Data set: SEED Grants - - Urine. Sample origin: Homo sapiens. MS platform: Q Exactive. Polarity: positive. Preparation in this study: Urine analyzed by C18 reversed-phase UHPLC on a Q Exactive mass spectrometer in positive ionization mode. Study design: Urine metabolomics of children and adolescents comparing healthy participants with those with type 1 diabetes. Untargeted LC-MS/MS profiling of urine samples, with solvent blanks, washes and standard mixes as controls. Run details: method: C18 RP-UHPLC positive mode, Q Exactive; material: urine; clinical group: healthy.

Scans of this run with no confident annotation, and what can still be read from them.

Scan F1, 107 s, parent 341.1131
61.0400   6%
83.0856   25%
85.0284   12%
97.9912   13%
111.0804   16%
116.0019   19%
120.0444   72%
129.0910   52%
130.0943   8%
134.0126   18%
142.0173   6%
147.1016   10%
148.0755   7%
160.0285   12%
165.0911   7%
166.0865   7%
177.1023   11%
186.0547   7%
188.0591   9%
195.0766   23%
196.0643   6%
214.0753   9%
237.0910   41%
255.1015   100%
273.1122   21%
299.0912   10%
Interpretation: Reads as metal adduct ion.

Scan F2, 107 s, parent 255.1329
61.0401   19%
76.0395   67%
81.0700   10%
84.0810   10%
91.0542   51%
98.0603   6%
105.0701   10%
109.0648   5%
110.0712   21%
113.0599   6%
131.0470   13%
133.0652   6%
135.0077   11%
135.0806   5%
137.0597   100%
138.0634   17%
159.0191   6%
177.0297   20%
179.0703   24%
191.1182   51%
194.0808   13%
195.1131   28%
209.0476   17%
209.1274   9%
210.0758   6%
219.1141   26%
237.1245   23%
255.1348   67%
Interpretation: Ion formula probably C12H19N2O4+. A better scan would help confirm this.
Assigned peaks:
76.0395 C2H6NO2+
81.0700 C6H9+
84.0810 C5H10N+
91.0542 C7H7+
98.0603 C5H8NO+
105.0701 C8H9+
109.0648 C7H9O+
113.0599 C6H9O2+
133.0652 C9H9O+
135.0806 C9H11O+
137.0597 C8H9O2+
179.0703 C10H11O3+
191.1182 C11H15N2O+
194.0808 C10H12NO3+
195.1131 C10H15N2O2+
209.1274 C11H17N2O2+
210.0758 C10H12NO4+
237.1245 C12H17N2O3+
255.1348 C12H19N2O4+ precursor

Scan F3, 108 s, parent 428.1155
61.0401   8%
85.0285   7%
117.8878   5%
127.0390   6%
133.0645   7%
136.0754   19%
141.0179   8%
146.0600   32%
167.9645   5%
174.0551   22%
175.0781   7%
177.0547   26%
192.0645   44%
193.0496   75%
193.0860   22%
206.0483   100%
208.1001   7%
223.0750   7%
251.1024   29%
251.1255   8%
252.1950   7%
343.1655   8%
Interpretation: Small ions: 127.0390 C6H7O3+, 85.0285 C4H5O2+. Tentative formulas, best first: C14H26N3O8S2+ (93% of fragment height).

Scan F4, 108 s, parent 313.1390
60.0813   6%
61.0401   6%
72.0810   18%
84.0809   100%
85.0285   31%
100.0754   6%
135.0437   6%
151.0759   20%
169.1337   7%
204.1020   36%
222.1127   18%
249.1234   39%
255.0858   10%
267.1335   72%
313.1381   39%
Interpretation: Ion formula probably C14H21N2O6+. A better scan would help confirm this.
Assigned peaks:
60.0813 C3H10N+
72.0810 C4H10N+
84.0809 C5H10N+
85.0285 C4H5O2+
100.0754 C5H10NO+
135.0437 C8H7O2+
151.0759 C9H11O2+
169.1337 C9H17N2O+
204.1020 C12H14NO2+
222.1127 C12H16NO3+
249.1234 C13H17N2O3+
255.0858 C12H15O6+
267.1335 C13H19N2O4+
313.1381 C14H21N2O6+ precursor

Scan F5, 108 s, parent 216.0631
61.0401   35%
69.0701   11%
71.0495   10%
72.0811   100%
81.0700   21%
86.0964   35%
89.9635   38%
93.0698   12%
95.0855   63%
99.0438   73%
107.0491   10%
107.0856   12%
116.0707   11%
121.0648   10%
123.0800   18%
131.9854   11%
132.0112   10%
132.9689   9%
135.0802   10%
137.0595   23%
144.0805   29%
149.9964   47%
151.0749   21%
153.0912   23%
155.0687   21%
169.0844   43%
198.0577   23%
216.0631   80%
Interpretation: Ion formula probably C10H11NNaO3+. Another ion of the same compound would help confirm this.

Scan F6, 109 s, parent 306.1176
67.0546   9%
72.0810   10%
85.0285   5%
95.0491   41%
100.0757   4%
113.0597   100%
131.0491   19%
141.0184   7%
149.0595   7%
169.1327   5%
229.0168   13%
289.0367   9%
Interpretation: Tentative formulas, best first: C12H20NO8+ (79% of fragment height). Assuming C12H20NO8+: fragments: 149.0595 C9H9O2+, 141.0184 C6H5O4+, 131.0491 C9H7O+, 113.0597 C6H9O2+, 95.0491 C6H7O+, 85.0285 C4H5O2+, 67.0546 C5H7+.

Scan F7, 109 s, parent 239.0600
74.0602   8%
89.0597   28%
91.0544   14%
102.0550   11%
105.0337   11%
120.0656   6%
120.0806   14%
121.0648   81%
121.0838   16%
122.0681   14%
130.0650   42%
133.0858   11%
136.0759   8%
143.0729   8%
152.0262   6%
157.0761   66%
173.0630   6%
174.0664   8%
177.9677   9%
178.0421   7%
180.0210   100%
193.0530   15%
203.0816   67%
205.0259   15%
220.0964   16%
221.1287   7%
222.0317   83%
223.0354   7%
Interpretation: Small ions: 157.0761 C10H9N2+, 136.0759 C8H10NO+, 130.0650 C9H8N+, 121.0648 C8H9O+, 120.0806 C8H10N+, 91.0544 C7H7+, 89.0597 C4H9O2+, 74.0602 C3H8NO+.

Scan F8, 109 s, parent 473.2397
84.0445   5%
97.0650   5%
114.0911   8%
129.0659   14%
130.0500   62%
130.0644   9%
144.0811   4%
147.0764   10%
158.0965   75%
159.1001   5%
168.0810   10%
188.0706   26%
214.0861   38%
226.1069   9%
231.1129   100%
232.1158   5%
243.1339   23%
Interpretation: Ion formula probably C24H33N4O6+.
Assigned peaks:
84.0445 C4H6NO+
97.0650 C6H9O+
114.0911 C6H12NO+
129.0659 C5H9N2O2+
130.0500 C5H8NO3+
130.0644 C9H8N+
144.0811 C10H10N+
147.0764 C5H11N2O3+
158.0965 C11H12N+
168.0810 C12H10N+
188.0706 C11H10NO2+
214.0861 C13H12NO2+
226.1069 C11H16NO4+
231.1129 C13H15N2O2+
243.1339 C11H19N2O4+
